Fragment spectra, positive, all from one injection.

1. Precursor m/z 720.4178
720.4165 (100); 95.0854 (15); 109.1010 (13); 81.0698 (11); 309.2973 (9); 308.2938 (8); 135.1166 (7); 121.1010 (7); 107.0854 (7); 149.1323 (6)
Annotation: [M+K]+ of C36H63N3O9; a weak lead is Enniatin A, CCC(C)C1C(=O)OC(C(C)C)C(=O)N(C)C(C(C)CC)C(=O)OC(C(C)C)C(=O)N(C)C(C(C)CC)C(=O)OC(C(C)C)C(=O)N1C or something close to it. This scan alone may not settle the call. RT = 8.0 min.
Fragment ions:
- 81.0698 = C6H9+
- 95.0854 = C7H11+
- 107.0854 = C8H11+
- 109.1010 = C8H13+
- 121.1010 = C9H13+
- 135.1166 = C10H15+
- 149.1323 = C11H17+
- 308.2938 = C20H38NO+
- 720.4165 = C36H63KN3O9+ (precursor)
Chance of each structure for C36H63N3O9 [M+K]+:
- Enniatin A, CCC(C)C1C(=O)OC(C(C)C)C(=O)N(C)C(C(C)CC)C(=O)OC(C(C)C)C(=O)N(C)C(C(C)CC)C(=O)OC(C(C)C)C(=O)N1C 0.35
- not listed 0.65

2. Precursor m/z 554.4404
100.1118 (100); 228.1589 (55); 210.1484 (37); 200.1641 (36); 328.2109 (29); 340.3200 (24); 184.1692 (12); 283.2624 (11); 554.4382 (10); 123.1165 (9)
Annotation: Composition C32H60NO6+; not identified further. Likely class: Fatty Acyls. This scan alone may not settle the call. RT = 8.0 min.
Fragment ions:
- 100.1118 = C6H14N+
- 123.1165 = C9H15+
- 184.1692 = C11H22NO+
- 200.1641 = C11H22NO2+
- 210.1484 = C12H20NO2+
- 228.1589 = C12H22NO3+
- 283.2624 = C18H35O2+
- 328.2109 = C17H30NO5+
- 340.3200 = C21H42NO2+
- 554.4382 = C32H60NO6+ (precursor)

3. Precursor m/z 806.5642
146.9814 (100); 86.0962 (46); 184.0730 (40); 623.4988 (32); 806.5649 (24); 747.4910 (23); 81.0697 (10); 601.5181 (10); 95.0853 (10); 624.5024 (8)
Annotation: Likely formula C44H82NO8P ([M+Na]+, ion C44H82NNaO8P+). Likely class: Glycerophospholipids. RT = 8.1 min.
Fragment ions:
- 81.0697 = C6H9+
- 86.0962 = C5H12N+
- 95.0853 = C7H11+
- 146.9814 = C2H5NaO4P+
- 601.5181 = C39H69O4+
- 747.4910 = C41H73NaO8P+ (loss of C3H9N)
- 806.5649 = C44H82NNaO8P+ (precursor)

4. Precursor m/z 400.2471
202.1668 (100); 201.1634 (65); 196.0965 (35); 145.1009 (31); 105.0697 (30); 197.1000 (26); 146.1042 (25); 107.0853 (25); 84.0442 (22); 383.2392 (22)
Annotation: Ion formula probably C24H34NO4+. RT = 8.1 min.
Fragment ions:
- 84.0442 = C4H6NO+
- 105.0697 = C8H9+
- 107.0853 = C8H11+
- 145.1009 = C11H13+
- 196.0965 = C10H14NO3+
- 201.1634 = C15H21+

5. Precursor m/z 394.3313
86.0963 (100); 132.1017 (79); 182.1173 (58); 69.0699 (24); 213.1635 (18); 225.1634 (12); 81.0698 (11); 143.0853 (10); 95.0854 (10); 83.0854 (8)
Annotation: Likely formula C24H43NO3 ([M+H]+, ion C24H44NO3+). Likely class: Carboxylic acids and derivatives. RT = 8.1 min.
Fragment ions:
- 69.0699 = C5H9+
- 81.0698 = C6H9+
- 83.0854 = C6H11+
- 86.0963 = C5H12N+
- 95.0854 = C7H11+
- 132.1017 = C6H14NO2+
- 143.0853 = C11H11+
- 182.1173 = C10H16NO2+
- 213.1635 = C16H21+

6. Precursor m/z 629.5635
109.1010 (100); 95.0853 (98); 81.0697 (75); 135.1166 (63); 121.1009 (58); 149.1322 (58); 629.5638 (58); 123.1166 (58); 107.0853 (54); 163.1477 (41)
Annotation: Formula candidates: C45H73O+ 0.84. If right, neutral C45H72O, [M+H]+. If C45H73O+: fragments: 163.1477 C12H19+, 149.1322 C11H17+, 135.1166 C10H15+, 123.1166 C9H15+, 121.1009 C9H13+, 109.1010 C8H13+, 107.0853 C8H11+, 95.0853 C7H11+, 81.0697 C6H9+. RT = 8.1 min

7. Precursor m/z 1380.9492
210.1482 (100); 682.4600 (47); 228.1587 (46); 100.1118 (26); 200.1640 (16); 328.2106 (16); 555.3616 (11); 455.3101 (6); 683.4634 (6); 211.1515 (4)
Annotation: [2M+NH4]+ of C36H63N3O9; a weak lead is Enniatin A, CCC(C)C1C(=O)OC(C(C)C)C(=O)N(C)C(C(C)CC)C(=O)OC(C(C)C)C(=O)N(C)C(C(C)CC)C(=O)OC(C(C)C)C(=O)N1C or something close to it. Likely class: Peptidomimetics. Another ion of the same compound would help confirm this. RT = 8.1 min.
Fragment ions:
- 100.1118 = C6H14N+
- 200.1640 = C11H22NO2+
- 210.1482 = C12H20NO2+
- 228.1587 = C12H22NO3+
- 328.2106 = C17H30NO5+
- 455.3101 = C24H43N2O6+

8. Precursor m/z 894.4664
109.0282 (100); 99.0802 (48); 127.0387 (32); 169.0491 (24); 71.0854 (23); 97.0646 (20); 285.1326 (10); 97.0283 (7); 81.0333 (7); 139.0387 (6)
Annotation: Ion formula probably C42H72NO19+. RT = 8.1 min.
Fragment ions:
- 71.0854 = C5H11+
- 81.0333 = C5H5O+
- 97.0283 = C5H5O2+
- 97.0646 = C6H9O+
- 99.0802 = C6H11O+
- 109.0282 = C6H5O2+
- 127.0387 = C6H7O3+
- 139.0387 = C7H7O3+
- 169.0491 = C8H9O4+
- 285.1326 = C14H21O6+

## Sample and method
Instrument: Q Exactive
Run type: pooled QC
Method: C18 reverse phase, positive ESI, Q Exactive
Title: Chemical and Genetic Fungal Diversity
Keywords: LCMS, ALTERNARIA
